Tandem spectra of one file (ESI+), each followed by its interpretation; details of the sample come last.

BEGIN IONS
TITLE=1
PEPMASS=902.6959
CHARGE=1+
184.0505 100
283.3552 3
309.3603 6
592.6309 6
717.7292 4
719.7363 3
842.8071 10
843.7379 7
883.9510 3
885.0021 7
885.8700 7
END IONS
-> Ion formula probably C54H97NO7P+. A better scan would help confirm this. Observed at 63.9 min.
Peak assignments: 184.0505: C12H8O2+•

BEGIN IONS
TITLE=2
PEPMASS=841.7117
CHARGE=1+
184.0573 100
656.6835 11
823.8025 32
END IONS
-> Ion formula probably C49H98N2O6P+. A better scan would help confirm this. Much of the strong signal is not assigned to this ion. Observed at 63.8 min.

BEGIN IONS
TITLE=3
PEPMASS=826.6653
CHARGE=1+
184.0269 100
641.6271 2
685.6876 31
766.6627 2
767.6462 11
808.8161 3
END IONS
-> Ion formula probably C48H93NO7P+. Observed at 64.0 min.
Peak assignments: 184.0269: C8H9O3P+•

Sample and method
Species: Homo sapiens
Acquired on: LTQ Orbitrap Velos
Sample: time: 24 h; extract: MPLEx chloroform phase (lipids); method: lipidomics, positive mode, HSS T3 column, LTQ Orbitrap Velos; material: primary human microvascular endothelial cells; treatment: icMERS-CoV infection
Project: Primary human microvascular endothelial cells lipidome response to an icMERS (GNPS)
Tags: omics, lipidomics, MERS-CoV
Repository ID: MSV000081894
